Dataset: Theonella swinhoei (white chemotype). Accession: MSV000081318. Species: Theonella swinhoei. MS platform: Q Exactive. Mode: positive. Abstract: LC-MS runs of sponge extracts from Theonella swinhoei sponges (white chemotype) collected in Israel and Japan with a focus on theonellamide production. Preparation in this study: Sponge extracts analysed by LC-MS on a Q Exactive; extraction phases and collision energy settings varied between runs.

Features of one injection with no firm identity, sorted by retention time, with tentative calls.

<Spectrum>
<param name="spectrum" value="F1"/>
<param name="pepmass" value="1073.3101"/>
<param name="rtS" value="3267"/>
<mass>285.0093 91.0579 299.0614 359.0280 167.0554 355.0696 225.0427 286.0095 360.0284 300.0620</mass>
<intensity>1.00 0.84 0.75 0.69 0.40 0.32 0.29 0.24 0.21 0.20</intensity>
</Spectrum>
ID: Likely siloxane background ion.

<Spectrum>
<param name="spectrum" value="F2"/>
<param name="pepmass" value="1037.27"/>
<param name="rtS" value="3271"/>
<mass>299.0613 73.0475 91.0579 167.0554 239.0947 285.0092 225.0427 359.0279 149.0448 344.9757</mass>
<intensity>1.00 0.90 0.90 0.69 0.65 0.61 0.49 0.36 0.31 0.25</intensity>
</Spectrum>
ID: Likely siloxane background ion.

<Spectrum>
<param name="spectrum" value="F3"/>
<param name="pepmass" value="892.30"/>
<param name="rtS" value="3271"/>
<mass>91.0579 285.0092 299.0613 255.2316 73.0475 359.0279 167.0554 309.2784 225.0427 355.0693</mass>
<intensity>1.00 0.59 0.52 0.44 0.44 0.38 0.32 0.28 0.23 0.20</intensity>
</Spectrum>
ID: Likely siloxane background ion.

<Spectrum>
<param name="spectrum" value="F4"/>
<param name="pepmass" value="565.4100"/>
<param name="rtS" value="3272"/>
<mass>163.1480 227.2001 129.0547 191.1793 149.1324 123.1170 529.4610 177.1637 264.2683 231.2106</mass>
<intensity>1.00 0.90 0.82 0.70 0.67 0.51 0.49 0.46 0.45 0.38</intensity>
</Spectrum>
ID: By mass alone: 123.1170 C9H15+.

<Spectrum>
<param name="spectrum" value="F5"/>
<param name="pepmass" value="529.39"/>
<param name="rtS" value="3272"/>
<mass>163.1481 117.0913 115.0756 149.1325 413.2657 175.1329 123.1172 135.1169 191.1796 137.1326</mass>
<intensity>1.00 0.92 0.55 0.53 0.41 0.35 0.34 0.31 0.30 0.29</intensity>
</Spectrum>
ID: By mass alone: 137.1326 C10H17+, 135.1169 C10H15+, 123.1172 C9H15+, 117.0913 C6H13O2+, 115.0756 C6H11O2+.

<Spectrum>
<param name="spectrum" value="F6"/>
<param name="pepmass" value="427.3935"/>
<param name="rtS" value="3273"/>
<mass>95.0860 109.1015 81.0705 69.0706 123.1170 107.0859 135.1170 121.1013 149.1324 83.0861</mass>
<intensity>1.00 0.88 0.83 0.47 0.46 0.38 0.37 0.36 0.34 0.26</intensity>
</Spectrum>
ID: By mass alone: 135.1170 C10H15+, 123.1170 C9H15+, 121.1013 C9H13+, 109.1015 C8H13+, 107.0859 C8H11+, 95.0860 C7H11+, 81.0705 C6H9+, 69.0706 C5H9+.

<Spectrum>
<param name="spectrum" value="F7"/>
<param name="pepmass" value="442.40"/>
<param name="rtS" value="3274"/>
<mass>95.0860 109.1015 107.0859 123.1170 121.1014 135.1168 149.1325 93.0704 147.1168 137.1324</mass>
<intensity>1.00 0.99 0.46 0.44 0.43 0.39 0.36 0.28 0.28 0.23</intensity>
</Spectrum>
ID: By mass alone: 123.1170 C9H15+, 121.1014 C9H13+, 109.1015 C8H13+, 107.0859 C8H11+, 95.0860 C7H11+, 93.0704 C7H9+.

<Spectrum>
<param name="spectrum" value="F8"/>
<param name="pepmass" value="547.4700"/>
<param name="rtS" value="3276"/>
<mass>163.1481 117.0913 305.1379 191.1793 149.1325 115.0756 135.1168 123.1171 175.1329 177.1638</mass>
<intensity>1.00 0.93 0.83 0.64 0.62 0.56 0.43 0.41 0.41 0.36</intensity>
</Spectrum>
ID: By mass alone: 123.1171 C9H15+, 117.0913 C6H13O2+, 115.0756 C6H11O2+.

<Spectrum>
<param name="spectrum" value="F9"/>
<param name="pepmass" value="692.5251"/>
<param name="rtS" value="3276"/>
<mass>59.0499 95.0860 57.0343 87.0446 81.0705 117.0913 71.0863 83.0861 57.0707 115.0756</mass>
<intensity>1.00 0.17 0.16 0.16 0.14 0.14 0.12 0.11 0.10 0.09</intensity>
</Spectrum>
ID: By mass alone: 117.0913 C6H13O2+, 95.0860 C7H11+, 87.0446 C4H7O2+, 83.0861 C6H11+, 81.0705 C6H9+, 71.0863 C5H11+, 59.0499 C3H7O+, 57.0343 C3H5O+.

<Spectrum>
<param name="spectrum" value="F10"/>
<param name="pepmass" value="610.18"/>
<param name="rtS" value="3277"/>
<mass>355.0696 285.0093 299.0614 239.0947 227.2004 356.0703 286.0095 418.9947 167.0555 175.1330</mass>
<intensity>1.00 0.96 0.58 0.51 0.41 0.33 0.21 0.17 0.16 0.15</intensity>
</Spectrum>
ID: Likely siloxane background ion.

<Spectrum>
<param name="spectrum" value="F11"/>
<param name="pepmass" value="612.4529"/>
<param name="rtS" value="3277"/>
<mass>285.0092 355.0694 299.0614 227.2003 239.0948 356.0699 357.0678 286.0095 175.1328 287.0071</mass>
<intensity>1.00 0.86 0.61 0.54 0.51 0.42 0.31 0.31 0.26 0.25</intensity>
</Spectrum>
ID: Likely siloxane background ion.

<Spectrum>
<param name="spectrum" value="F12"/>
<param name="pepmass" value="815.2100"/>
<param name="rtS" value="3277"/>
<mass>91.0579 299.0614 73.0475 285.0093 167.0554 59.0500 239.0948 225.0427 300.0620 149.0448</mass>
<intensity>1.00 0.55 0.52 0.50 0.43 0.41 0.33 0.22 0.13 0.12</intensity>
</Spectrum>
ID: Likely siloxane background ion.

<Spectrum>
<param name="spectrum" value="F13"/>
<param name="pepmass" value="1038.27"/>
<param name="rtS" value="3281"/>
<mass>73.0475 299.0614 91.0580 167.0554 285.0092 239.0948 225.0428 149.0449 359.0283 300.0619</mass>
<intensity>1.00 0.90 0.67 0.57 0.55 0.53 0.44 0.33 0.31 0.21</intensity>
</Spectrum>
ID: Likely siloxane background ion.

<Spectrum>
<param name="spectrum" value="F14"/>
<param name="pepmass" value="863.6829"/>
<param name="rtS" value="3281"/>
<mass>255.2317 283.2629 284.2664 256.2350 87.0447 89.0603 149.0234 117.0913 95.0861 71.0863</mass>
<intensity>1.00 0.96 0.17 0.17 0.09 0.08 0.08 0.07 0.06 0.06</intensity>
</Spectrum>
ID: By mass alone: 117.0913 C6H13O2+, 95.0861 C7H11+, 89.0603 C4H9O2+, 87.0447 C4H7O2+, 71.0863 C5H11+.

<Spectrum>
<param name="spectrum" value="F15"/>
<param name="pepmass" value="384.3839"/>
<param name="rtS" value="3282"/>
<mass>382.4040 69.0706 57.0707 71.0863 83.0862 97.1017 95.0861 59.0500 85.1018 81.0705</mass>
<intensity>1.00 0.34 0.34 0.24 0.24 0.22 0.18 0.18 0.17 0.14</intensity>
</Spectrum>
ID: By mass alone: 97.1017 C7H13+, 95.0861 C7H11+, 85.1018 C6H13+, 83.0862 C6H11+, 71.0863 C5H11+, 69.0706 C5H9+, 59.0500 C3H7O+, 57.0707 C4H9+.

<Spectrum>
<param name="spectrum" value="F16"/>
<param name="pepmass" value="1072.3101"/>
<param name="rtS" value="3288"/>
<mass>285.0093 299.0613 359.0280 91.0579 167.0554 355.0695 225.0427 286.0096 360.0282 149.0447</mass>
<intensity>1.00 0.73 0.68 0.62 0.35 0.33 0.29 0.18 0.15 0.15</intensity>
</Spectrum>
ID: Likely siloxane background ion.

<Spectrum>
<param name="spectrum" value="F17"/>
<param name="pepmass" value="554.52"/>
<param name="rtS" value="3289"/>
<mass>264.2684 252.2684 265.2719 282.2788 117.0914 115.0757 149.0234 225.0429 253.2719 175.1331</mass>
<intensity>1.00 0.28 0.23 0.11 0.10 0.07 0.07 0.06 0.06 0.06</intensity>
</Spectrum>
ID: By mass alone: 117.0914 C6H13O2+, 115.0757 C6H11O2+.

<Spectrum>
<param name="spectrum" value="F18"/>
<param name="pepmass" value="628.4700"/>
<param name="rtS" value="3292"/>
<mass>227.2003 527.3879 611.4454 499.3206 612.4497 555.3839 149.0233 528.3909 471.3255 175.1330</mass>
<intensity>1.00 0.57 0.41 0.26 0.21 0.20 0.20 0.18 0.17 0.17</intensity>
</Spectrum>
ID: Unknown.

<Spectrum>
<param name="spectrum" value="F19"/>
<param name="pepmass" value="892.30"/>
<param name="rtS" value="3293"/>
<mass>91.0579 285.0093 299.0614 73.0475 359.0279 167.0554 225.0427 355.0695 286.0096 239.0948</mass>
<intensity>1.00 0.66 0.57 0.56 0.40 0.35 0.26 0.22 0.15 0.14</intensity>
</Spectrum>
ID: Likely siloxane background ion.

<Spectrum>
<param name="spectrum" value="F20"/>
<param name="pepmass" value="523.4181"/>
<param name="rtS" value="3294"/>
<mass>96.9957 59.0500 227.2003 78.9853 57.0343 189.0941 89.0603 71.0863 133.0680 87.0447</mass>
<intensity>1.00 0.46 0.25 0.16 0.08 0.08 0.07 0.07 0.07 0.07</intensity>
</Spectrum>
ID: By mass alone: 89.0603 C4H9O2+, 87.0447 C4H7O2+, 71.0863 C5H11+, 59.0500 C3H7O+, 57.0343 C3H5O+.

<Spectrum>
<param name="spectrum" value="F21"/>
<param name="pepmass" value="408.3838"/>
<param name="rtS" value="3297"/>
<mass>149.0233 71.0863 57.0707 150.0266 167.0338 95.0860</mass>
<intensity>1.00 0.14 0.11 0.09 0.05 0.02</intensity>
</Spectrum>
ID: By mass alone: 71.0863 C5H11+, 57.0707 C4H9+.

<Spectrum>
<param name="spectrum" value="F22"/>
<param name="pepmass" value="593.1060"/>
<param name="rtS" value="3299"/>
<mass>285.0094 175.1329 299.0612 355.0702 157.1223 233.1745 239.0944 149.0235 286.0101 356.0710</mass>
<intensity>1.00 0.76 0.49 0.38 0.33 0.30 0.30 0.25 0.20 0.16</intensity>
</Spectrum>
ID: Likely siloxane background ion.

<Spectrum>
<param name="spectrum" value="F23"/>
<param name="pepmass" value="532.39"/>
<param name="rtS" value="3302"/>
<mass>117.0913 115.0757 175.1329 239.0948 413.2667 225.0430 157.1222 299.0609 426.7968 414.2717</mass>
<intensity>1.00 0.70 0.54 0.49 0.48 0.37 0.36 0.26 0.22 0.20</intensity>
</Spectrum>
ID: By mass alone: 117.0913 C6H13O2+, 115.0757 C6H11O2+.

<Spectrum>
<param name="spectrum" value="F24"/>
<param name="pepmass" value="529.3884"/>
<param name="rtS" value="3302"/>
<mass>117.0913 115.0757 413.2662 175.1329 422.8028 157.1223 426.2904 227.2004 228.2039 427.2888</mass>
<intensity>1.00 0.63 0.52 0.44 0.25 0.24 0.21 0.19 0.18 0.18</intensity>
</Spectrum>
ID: By mass alone: 117.0913 C6H13O2+, 115.0757 C6H11O2+.

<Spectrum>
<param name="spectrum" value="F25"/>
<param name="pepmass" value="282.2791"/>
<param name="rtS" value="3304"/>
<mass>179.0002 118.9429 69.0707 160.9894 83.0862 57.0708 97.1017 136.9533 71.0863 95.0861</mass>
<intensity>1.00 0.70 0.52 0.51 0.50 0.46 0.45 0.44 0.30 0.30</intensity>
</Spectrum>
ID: By mass alone: 97.1017 C7H13+, 95.0861 C7H11+, 83.0862 C6H11+, 71.0863 C5H11+, 69.0707 C5H9+, 57.0708 C4H9+.

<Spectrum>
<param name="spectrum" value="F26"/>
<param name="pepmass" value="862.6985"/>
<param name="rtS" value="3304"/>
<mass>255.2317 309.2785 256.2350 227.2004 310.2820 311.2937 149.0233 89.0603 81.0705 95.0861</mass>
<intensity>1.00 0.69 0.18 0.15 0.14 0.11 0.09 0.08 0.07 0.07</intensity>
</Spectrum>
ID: By mass alone: 95.0861 C7H11+, 89.0603 C4H9O2+, 81.0705 C6H9+.

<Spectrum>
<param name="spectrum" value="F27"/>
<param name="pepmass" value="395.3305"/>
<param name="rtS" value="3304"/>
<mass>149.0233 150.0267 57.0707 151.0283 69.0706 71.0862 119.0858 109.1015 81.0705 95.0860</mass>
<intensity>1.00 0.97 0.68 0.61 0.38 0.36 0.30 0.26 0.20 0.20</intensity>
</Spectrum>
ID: By mass alone: 119.0858 C9H11+, 109.1015 C8H13+, 95.0860 C7H11+, 81.0705 C6H9+, 71.0862 C5H11+, 69.0706 C5H9+, 57.0707 C4H9+.

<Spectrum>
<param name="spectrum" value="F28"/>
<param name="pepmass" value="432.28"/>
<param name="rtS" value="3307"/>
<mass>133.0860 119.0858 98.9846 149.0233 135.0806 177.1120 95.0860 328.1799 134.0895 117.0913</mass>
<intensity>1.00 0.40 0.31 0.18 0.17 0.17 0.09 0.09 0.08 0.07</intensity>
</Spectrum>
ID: By mass alone: 119.0858 C9H11+, 117.0913 C6H13O2+, 95.0860 C7H11+.

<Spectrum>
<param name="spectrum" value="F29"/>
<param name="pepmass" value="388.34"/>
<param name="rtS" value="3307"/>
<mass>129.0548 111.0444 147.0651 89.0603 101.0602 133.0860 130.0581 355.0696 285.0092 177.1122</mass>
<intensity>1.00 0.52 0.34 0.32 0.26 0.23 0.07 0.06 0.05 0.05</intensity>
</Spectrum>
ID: By mass alone: 111.0444 C6H7O2+, 101.0602 C5H9O2+, 89.0603 C4H9O2+.

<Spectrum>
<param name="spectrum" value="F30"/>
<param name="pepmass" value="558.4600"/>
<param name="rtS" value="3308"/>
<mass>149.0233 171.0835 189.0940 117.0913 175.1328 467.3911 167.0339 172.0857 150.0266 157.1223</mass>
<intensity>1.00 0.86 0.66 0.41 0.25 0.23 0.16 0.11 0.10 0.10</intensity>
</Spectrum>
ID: By mass alone: 117.0913 C6H13O2+.

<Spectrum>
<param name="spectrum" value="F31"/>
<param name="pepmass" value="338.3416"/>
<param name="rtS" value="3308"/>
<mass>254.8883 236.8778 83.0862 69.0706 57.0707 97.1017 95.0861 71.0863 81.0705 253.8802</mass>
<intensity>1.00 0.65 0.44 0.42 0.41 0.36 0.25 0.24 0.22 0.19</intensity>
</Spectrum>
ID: By mass alone: 97.1017 C7H13+, 95.0861 C7H11+, 83.0862 C6H11+, 81.0705 C6H9+, 71.0863 C5H11+, 69.0706 C5H9+, 57.0707 C4H9+.

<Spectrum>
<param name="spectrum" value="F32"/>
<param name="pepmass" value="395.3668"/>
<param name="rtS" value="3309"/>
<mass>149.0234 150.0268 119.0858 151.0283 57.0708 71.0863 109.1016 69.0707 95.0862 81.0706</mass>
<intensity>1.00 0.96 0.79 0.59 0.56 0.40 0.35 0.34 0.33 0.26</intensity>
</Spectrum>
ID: By mass alone: 119.0858 C9H11+, 109.1016 C8H13+, 95.0862 C7H11+, 81.0706 C6H9+, 71.0863 C5H11+, 69.0707 C5H9+, 57.0708 C4H9+.

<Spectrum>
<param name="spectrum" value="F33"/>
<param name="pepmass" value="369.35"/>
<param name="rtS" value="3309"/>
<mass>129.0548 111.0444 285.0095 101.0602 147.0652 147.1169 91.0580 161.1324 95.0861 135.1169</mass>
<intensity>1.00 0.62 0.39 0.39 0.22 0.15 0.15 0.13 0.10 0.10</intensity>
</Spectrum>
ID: Likely siloxane background ion.

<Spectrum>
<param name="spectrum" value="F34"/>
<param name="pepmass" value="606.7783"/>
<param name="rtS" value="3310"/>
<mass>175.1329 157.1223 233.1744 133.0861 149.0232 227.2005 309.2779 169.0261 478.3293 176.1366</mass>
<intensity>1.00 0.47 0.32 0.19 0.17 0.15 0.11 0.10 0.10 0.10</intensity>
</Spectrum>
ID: No confident match or formula.
